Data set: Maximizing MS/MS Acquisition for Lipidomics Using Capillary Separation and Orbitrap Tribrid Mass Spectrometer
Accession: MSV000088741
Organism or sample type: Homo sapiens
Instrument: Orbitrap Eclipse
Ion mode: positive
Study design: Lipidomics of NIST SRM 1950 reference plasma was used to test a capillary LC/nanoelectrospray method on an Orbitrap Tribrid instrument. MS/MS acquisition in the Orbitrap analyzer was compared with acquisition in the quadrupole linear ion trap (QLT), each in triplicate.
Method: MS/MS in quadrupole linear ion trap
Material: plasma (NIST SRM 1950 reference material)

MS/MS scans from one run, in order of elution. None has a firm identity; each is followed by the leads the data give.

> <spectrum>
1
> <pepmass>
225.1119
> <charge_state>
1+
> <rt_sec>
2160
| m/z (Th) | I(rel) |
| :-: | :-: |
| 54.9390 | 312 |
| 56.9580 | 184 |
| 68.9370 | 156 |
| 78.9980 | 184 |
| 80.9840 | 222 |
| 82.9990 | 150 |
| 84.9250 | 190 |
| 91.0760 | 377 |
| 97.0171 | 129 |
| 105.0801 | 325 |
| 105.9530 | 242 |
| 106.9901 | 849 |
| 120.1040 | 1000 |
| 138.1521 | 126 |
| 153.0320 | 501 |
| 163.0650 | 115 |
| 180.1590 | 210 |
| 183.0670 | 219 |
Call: The ion is C12H17O4+. A better scan would help confirm this. Much of the strong signal is not assigned to this ion.

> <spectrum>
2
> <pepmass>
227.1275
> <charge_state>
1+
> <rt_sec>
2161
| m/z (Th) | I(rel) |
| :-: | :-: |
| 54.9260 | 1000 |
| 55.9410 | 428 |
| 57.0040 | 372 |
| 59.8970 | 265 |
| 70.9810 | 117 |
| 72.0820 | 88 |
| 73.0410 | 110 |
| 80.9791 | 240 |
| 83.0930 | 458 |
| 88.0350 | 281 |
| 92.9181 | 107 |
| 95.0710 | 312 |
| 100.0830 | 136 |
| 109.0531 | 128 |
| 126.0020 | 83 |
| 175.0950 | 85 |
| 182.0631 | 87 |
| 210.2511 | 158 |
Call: The ion is C12H19O4+. A better scan would help confirm this. Much of the strong signal is not assigned to this ion.

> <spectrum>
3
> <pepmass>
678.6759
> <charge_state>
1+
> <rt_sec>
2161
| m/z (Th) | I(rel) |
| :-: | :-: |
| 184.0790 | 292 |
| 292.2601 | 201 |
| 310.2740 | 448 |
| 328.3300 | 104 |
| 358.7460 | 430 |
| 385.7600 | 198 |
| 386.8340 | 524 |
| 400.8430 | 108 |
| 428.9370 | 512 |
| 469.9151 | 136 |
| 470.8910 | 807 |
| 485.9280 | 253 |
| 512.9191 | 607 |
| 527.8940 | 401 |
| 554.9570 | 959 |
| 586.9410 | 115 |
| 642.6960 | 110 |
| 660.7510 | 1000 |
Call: Best ion formula, uncertain: C44H88NO3+. Much of the strong signal is not assigned to this ion.

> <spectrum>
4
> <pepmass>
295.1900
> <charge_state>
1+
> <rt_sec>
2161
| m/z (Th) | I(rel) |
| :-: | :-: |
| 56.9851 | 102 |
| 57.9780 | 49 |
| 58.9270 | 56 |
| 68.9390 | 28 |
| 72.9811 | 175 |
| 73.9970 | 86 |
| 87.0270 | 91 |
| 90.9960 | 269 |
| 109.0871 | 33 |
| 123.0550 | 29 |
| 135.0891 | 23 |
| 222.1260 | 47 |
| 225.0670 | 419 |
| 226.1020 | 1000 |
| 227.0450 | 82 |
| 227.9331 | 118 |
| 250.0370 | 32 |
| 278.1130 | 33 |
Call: Best ion formula, uncertain: C17H27O4+. Another ion of the same compound would help confirm this. Much of the strong signal is not assigned to this ion.

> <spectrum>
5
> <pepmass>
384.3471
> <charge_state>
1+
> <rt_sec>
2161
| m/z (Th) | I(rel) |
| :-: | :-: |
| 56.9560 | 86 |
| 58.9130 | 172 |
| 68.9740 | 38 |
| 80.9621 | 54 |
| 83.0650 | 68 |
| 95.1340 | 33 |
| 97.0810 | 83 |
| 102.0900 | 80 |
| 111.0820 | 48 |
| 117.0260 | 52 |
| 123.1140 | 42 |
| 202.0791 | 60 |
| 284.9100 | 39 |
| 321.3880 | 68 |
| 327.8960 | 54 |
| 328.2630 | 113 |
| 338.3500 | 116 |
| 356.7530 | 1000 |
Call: Best ion formula, uncertain: C23H46NO3+. Much of the strong signal is not assigned to this ion.

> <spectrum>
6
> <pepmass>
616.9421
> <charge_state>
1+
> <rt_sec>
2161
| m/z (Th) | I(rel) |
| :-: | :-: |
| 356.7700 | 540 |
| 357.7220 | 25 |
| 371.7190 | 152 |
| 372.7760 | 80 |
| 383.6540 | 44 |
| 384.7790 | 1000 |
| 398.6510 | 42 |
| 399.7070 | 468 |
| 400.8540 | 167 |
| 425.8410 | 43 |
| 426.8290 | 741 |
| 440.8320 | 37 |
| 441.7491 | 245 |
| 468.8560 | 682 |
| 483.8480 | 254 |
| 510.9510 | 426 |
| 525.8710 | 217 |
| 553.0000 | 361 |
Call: Likely inorganic or metal-containing ion.

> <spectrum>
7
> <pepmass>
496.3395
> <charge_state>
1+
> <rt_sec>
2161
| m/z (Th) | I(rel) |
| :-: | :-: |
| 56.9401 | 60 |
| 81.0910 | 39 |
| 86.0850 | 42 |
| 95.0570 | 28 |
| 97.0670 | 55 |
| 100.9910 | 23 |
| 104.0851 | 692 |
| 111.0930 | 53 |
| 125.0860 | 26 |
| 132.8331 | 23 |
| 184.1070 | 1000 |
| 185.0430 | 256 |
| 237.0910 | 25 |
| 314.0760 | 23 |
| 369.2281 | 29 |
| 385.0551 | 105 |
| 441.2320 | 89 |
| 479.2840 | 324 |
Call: The ion is C24H51NO7P+. A better scan would help confirm this. Much of the strong signal is not assigned to this ion.

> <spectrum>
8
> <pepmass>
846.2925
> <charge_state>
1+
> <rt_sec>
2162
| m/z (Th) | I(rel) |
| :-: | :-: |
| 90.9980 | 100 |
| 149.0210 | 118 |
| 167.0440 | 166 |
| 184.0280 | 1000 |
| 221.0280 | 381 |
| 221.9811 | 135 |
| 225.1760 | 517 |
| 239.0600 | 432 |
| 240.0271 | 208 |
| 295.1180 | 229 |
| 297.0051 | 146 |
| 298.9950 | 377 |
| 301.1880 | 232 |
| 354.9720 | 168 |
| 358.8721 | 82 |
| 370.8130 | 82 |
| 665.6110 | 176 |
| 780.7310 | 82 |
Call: No confident match or formula.

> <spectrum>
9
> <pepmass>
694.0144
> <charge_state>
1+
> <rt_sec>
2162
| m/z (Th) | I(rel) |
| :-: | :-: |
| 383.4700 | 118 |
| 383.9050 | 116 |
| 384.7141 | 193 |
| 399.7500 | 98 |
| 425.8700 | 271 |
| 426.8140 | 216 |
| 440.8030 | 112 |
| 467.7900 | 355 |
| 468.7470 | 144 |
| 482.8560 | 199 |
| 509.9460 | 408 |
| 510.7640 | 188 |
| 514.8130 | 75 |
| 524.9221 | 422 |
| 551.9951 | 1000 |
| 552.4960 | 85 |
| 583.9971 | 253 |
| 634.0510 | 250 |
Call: Likely inorganic or metal-containing ion.

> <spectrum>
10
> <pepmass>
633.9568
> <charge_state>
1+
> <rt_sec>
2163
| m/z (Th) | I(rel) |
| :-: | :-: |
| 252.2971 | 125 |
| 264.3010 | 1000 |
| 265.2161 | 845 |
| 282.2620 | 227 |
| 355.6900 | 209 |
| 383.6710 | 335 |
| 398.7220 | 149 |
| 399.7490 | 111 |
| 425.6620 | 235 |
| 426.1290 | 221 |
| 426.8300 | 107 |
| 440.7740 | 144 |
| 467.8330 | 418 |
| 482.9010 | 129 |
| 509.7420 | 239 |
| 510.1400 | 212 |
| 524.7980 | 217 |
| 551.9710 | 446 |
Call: Likely inorganic or metal-containing ion.

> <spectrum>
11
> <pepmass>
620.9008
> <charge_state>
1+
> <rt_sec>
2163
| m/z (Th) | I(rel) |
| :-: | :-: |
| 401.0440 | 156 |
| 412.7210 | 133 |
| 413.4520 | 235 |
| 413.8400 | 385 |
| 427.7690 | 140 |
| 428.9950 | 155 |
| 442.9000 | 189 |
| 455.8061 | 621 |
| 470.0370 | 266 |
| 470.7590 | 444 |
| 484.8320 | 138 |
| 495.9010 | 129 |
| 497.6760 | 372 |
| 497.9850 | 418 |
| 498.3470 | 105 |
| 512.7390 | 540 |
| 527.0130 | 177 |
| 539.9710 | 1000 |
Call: Likely inorganic or metal-containing ion.

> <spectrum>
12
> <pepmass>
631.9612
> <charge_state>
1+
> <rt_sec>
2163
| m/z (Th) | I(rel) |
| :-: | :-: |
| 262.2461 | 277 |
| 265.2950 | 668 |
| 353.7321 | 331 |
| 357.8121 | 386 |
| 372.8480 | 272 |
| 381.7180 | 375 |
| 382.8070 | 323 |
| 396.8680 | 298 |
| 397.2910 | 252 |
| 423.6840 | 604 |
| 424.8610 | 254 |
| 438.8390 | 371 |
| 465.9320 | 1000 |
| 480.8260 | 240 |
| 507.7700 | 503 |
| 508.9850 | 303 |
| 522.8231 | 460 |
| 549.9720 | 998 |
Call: Likely inorganic or metal-containing ion.

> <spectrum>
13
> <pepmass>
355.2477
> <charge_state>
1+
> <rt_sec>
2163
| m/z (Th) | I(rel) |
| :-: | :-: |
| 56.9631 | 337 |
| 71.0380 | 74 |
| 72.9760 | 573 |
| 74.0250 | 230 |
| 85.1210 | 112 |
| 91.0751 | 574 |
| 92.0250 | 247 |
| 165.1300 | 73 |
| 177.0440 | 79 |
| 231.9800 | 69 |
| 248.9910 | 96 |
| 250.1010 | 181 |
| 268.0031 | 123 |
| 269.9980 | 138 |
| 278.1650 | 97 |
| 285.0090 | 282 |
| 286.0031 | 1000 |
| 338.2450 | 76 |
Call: Best ion formula, uncertain: C20H35O5+. Another ion of the same compound would help confirm this. Much of the strong signal is not assigned to this ion.

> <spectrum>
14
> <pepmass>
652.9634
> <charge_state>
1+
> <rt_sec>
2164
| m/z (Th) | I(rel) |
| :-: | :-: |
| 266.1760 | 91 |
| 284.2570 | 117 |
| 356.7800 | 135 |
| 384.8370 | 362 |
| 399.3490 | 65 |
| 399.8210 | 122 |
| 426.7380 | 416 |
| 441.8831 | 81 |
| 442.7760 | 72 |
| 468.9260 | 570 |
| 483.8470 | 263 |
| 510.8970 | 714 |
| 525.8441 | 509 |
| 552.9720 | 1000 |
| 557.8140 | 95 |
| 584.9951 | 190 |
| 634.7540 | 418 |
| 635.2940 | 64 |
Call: Likely inorganic or metal-containing ion.

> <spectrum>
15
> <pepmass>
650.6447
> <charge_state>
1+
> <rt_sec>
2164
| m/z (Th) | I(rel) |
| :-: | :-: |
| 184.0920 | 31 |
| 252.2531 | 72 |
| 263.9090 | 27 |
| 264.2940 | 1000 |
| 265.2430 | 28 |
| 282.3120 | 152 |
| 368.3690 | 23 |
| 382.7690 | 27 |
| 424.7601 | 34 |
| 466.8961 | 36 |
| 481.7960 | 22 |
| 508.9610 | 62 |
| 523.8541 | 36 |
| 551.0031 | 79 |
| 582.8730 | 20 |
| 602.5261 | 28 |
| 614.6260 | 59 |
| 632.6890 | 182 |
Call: Best ion formula, uncertain: C42H84NO3+. A better scan would help confirm this. Much of the strong signal is not assigned to this ion.

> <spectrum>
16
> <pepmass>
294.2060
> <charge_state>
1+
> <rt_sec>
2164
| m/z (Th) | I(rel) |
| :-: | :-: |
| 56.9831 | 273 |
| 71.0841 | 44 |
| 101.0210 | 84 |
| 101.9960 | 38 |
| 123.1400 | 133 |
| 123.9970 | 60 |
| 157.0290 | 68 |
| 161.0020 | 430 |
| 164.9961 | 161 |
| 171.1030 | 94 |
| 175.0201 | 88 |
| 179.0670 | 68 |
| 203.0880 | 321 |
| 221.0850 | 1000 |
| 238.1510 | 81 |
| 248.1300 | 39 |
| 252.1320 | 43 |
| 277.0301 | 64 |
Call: Best ion formula, uncertain: C17H28NO3+. Another ion of the same compound would help confirm this. Much of the strong signal is not assigned to this ion.

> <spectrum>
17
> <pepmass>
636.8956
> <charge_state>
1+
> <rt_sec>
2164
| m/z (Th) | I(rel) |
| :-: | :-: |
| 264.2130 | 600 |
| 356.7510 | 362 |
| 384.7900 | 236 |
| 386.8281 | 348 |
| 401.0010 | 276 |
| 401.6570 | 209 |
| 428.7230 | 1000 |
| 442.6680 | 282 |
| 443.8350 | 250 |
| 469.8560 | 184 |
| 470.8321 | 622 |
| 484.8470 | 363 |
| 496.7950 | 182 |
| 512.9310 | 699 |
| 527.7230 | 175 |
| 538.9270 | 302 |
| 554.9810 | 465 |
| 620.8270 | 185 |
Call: Likely inorganic or metal-containing ion.

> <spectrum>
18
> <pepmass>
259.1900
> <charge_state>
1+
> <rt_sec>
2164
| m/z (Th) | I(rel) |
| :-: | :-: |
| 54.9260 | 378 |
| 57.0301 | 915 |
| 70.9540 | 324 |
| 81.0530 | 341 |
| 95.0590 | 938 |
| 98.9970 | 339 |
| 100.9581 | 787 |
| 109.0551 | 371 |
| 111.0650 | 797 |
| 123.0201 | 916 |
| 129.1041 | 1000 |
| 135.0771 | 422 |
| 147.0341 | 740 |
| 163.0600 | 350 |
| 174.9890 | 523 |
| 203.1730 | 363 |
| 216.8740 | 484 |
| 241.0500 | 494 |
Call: No annotation.

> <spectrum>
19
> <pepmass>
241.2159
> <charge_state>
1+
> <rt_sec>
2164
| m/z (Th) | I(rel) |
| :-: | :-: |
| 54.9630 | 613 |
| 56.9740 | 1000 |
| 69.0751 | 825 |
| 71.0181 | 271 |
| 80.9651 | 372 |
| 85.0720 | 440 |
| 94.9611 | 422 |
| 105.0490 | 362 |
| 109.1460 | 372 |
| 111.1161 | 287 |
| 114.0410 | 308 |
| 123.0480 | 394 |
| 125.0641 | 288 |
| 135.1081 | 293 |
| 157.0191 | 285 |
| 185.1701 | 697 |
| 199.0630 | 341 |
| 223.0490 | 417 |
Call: Not annotated.

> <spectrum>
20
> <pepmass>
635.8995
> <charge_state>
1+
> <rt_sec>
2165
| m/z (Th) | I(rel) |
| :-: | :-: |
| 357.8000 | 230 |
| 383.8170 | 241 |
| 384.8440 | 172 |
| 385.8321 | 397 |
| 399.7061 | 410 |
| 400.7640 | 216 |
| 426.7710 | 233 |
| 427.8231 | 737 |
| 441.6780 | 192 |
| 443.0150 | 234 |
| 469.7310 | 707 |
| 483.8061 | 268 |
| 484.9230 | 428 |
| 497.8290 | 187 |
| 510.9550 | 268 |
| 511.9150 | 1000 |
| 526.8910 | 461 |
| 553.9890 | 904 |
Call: Likely inorganic or metal-containing ion.

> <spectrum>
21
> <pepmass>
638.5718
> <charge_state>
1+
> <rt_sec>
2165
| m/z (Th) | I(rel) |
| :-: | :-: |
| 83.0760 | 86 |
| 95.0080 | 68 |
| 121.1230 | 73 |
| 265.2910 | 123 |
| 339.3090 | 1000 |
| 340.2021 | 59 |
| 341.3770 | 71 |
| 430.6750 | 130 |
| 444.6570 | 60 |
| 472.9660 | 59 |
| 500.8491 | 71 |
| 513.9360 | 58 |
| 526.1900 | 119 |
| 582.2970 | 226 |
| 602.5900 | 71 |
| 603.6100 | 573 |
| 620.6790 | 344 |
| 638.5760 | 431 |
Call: Best ion formula, uncertain: C39H76NO5+. A better scan would help confirm this. Much of the strong signal is not assigned to this ion.

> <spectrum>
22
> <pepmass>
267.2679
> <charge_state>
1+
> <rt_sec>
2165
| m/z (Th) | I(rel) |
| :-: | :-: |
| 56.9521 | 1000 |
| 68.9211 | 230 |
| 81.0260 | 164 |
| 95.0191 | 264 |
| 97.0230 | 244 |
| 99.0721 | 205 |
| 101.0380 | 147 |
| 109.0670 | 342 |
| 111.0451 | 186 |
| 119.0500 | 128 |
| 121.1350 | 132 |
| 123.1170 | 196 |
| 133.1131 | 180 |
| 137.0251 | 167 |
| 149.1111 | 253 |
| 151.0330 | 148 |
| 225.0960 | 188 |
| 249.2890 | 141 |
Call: No confident match or formula.

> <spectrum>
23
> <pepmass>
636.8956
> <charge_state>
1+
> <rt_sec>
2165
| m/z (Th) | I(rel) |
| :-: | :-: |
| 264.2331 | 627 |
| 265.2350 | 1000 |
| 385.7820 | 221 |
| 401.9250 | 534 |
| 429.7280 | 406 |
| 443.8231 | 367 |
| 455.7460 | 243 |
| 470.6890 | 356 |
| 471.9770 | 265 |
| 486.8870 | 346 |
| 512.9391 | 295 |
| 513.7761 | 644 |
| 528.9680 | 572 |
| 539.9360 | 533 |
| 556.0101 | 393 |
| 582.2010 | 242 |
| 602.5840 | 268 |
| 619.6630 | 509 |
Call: Likely inorganic or metal-containing ion.

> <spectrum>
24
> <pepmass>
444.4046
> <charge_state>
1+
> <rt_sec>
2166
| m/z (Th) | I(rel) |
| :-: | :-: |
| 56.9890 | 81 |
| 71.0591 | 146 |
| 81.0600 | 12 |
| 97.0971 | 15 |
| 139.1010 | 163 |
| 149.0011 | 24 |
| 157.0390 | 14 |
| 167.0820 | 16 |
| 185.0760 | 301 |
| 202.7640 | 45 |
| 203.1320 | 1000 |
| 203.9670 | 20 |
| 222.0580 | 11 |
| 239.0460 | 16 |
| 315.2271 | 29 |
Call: The ion is C26H54NO4+. A better scan would help confirm this.

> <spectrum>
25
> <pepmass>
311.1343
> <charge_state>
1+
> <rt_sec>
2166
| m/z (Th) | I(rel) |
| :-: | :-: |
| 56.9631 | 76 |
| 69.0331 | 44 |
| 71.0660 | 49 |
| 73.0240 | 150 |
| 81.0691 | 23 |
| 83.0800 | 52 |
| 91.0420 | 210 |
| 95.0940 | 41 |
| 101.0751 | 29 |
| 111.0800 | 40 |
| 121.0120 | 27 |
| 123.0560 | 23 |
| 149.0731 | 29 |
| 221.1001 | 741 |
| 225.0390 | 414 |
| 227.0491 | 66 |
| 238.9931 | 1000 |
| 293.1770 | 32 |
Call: Likely siloxane background ion. A better scan would help confirm this.
